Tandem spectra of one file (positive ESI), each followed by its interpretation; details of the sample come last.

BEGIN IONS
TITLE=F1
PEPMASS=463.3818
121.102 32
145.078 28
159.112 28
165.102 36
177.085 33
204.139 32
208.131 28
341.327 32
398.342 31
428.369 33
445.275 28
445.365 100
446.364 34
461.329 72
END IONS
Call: Tentative composition C29H51O4+. A better scan would help confirm this. Some main peaks are unassigned, so the spectrum may be mixed. tR 7.9 min.

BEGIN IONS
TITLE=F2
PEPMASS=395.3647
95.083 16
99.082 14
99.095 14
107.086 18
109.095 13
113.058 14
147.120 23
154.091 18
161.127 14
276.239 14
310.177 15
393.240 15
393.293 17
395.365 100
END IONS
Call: Tentative composition C29H47+. A better scan would help confirm this. Some main peaks are unassigned, so the spectrum may be mixed. tR 7.9 min.

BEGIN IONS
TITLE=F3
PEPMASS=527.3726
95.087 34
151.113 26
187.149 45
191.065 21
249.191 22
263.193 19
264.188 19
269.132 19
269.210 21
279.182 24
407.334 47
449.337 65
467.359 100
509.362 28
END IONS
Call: Tentative composition C33H51O5+. Confidence 0.83. tR 7.9 min.
Assigned peaks: m/z 509.362 C33H49O4+; m/z 449.337 C31H45O2+; m/z 407.334 C29H43O+; m/z 269.210 C16H29O3+; m/z 269.132 C21H17+; m/z 187.149 C14H19+; m/z 151.113 C10H15O+; m/z 95.087 C7H11+
Chance of each structure for C33H50O5 [M+H]+: Versisponic acid C, C=C(CCC(C(=O)O)C1CC(OC(C)=O)C2(C)C3=C(CCC12C)C1(C)CCC(=O)C(C)(C)C1CC3)C(C)C (0.09); Fomefficinic acid E, C=C(CCC(C(=O)O)C1CC(OC(C)=O)C2(C)C3=CCC4C(C)(C)C(=O)CCC4(C)C3CCC12C)C(C)C (0.03); none of these (0.88)

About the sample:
Species: Homo sapiens
MS platform: maXis
Preparation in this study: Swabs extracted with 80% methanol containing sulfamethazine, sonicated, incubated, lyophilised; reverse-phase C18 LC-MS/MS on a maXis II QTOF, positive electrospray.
Sample metadata: method: reverse phase C18, positive ESI, maXis II; clinical group: deceased; extract: 80% methanol; material: skin swab; treatment: decomposition of donor body outdoors
Data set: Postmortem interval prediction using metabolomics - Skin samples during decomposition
